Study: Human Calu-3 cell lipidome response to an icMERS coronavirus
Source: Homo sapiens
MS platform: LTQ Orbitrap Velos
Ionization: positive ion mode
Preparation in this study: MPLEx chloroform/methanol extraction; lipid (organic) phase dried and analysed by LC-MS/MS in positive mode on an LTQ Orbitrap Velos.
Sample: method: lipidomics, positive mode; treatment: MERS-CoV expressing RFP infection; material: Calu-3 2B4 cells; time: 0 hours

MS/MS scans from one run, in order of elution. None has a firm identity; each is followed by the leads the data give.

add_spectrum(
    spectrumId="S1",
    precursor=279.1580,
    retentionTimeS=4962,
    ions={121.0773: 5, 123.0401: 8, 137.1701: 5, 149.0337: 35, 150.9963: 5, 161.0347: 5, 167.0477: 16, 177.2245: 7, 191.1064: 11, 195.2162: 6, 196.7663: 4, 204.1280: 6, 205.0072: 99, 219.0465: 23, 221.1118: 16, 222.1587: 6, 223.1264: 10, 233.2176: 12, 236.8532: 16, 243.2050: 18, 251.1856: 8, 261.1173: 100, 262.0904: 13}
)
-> Composition C16H23O4+; not identified further. A better scan would help confirm this. Much of the strong signal is not assigned to this ion.

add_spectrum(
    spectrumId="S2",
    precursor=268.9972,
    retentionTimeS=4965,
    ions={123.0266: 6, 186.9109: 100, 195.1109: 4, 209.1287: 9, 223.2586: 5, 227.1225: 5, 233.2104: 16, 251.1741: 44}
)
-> Likely salt cluster ion: C6H9O6Na4+. A better scan would help confirm this. Estimated probability 0.95.

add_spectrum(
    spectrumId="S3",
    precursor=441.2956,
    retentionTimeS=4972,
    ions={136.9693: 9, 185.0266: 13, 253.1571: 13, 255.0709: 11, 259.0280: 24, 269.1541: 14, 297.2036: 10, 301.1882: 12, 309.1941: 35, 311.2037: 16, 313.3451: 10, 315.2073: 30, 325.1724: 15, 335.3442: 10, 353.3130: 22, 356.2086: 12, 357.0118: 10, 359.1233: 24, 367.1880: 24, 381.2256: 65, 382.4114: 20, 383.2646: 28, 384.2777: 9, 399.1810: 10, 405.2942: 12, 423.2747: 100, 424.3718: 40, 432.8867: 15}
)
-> Best ion formula, uncertain: C26H42NaO4+. A better scan would help confirm this.

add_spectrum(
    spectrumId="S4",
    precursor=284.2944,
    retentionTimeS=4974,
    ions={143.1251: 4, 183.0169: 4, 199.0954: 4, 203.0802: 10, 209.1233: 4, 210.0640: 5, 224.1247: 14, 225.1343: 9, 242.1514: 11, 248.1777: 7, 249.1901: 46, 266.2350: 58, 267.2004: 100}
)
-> Best ion formula, uncertain: C18H38NO+. Much of the strong signal is not assigned to this ion.

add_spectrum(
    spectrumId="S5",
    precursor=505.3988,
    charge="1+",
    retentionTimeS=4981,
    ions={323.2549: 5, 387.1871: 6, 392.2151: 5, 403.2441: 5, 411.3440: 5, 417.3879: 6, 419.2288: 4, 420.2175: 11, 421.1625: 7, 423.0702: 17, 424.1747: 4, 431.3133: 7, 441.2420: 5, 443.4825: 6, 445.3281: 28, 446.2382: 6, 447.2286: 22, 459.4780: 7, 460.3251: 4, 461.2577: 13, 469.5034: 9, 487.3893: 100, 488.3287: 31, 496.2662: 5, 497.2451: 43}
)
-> Best ion formula, uncertain: C30H53N2O4+.

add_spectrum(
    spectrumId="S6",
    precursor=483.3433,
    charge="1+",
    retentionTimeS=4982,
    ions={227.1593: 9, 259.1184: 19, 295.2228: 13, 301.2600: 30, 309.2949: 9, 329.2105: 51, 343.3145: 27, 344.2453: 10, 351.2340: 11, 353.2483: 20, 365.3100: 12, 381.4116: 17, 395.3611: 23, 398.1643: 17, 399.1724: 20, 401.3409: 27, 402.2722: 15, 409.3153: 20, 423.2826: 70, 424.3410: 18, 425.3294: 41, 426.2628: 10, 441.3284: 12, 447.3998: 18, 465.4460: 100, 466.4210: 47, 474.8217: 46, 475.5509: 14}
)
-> Best ion formula, uncertain: C29H48NaO4+. A better scan would help confirm this.

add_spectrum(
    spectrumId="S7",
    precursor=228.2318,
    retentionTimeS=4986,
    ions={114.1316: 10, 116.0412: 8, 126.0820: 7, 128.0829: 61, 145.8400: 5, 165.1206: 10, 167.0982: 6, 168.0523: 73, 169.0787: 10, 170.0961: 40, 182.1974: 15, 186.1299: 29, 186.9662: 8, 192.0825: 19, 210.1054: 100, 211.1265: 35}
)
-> Best ion formula, uncertain: C14H30NO+. A better scan would help confirm this. Much of the strong signal is not assigned to this ion.

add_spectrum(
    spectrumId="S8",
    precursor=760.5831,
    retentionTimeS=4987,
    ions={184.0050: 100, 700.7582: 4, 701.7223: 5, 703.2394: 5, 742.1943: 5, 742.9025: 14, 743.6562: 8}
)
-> Best ion formula, uncertain: C42H83NO8P+. Much of the strong signal is not assigned to this ion.

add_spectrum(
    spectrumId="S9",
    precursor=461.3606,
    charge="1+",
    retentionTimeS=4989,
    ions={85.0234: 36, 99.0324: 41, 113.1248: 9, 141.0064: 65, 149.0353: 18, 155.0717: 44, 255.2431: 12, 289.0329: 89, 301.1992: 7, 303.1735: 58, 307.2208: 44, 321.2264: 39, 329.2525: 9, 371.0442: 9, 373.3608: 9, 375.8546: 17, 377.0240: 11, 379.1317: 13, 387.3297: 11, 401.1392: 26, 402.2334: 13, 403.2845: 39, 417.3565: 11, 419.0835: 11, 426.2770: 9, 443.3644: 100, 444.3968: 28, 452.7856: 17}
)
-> Best ion formula, uncertain: C29H49O4+. A better scan would help confirm this. Much of the strong signal is not assigned to this ion.

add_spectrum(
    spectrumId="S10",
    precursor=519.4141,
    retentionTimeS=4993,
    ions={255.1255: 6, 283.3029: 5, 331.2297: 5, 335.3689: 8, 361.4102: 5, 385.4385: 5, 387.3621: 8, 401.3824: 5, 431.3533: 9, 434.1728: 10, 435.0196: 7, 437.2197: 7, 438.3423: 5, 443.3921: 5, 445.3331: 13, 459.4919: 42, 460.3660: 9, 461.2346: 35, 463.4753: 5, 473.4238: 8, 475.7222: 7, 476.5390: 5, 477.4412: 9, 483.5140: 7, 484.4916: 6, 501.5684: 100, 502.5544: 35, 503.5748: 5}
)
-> Best ion formula, uncertain: C31H55N2O4+. A better scan would help confirm this. Much of the strong signal is not assigned to this ion.

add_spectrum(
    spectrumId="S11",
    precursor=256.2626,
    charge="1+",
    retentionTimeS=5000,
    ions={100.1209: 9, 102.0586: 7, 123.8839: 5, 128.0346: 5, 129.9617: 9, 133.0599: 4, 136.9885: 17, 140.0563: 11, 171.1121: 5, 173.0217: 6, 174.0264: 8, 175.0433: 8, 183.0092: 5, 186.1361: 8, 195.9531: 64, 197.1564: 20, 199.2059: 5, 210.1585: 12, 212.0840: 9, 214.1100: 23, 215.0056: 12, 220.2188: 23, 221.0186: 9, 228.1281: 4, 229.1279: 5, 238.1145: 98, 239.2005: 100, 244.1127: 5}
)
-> Best ion formula, uncertain: C16H34NO+. Much of the strong signal is not assigned to this ion.

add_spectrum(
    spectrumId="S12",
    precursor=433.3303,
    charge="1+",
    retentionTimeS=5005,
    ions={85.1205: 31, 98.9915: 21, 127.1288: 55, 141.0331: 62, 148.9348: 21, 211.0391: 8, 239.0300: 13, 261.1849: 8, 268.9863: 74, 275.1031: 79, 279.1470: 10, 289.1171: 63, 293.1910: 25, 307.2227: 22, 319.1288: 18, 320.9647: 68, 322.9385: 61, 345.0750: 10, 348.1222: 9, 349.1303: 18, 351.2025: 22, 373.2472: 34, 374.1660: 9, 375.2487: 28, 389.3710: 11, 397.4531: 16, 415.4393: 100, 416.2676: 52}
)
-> Best ion formula, uncertain: C27H45O4+. A better scan would help confirm this. Much of the strong signal is not assigned to this ion.

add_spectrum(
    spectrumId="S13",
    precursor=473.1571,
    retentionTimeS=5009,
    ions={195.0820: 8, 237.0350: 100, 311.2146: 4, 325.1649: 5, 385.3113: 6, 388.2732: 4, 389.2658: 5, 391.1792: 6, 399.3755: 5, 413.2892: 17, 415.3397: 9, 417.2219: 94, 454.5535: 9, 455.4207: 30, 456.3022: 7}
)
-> Best ion formula, uncertain: C23H26ClN4O5+. A better scan would help confirm this.

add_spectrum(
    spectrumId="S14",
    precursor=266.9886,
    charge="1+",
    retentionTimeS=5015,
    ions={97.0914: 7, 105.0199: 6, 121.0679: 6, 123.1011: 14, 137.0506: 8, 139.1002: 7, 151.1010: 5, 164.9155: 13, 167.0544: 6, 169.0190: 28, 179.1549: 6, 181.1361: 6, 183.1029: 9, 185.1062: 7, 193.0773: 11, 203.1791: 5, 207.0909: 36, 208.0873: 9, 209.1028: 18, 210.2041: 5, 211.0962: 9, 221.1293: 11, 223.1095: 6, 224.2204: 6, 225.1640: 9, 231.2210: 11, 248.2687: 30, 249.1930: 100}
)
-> Reads as inorganic or metal-containing ion. A better scan would help confirm this. Estimated probability 0.78.

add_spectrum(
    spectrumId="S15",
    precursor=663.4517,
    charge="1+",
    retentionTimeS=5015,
    ions={439.2030: (13, "C26H32O4P+"), 495.2654: (100, "C30H40O4P+"), 551.3278: (73, "C34H48O4P+"), 607.3904: (21, "C38H56O4P+ (C4H8 lost)")}
)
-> [M+H]+ of C42H63O4P; best candidate, uncertain: Tris(2,4-di-tert-butylphenyl)phosphate, CC(C)(C)c1ccc(OP(=O)(Oc2ccc(C(C)(C)C)cc2C(C)(C)C)Oc2ccc(C(C)(C)C)cc2C(C)(C)C)c(C(C)(C)C)c1. Class: Organic phosphoric acids and derivatives. Estimated probability 0.54.
Possible structures for C42H63O4P [M+H]+ (probability): 54% Tris(2,4-di-tert-butylphenyl)phosphate, CC(C)(C)c1ccc(OP(=O)(Oc2ccc(C(C)(C)C)cc2C(C)(C)C)Oc2ccc(C(C)(C)C)cc2C(C)(C)C)c(C(C)(C)C)c1; 4% tris(3,5-ditert-butylphenyl) phosphate, CC(C)(C)c1cc(OP(=O)(Oc2cc(C(C)(C)C)cc(C(C)(C)C)c2)Oc2cc(C(C)(C)C)cc(C(C)(C)C)c2)cc(C(C)(C)C)c1; 42% none of these

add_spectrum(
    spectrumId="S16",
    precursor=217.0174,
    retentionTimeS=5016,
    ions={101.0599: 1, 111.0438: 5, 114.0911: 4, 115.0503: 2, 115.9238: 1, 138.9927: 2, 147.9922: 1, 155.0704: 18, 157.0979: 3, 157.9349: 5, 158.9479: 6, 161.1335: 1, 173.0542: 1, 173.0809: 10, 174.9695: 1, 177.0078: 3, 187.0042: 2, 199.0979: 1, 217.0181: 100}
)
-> No confident match or formula.

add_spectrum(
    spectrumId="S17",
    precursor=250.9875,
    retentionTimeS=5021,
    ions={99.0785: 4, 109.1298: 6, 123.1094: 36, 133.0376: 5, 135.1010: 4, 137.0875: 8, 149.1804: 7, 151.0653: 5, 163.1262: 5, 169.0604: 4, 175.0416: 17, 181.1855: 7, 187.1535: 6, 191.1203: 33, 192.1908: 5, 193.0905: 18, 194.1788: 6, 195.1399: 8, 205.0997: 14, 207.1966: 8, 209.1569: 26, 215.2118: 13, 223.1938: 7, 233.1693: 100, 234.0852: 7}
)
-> Reads as inorganic or metal-containing ion. A better scan would help confirm this. Estimated probability 0.78.

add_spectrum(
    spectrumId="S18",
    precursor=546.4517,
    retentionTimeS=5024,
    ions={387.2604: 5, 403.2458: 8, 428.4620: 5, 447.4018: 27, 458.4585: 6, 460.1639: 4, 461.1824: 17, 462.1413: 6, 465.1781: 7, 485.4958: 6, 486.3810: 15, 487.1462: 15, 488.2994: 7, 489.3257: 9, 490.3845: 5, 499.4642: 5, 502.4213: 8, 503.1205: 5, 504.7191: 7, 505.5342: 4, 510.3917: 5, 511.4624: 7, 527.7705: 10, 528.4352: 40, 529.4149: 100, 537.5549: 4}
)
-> Best ion formula, uncertain: C34H60NO4+. A better scan would help confirm this.

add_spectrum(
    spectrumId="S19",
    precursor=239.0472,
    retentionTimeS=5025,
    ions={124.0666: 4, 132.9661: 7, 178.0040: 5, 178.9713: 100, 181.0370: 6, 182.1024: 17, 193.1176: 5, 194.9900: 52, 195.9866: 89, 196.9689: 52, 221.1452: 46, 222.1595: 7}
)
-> Reads as inorganic or metal-containing ion. A better scan would help confirm this. Estimated probability 0.78.
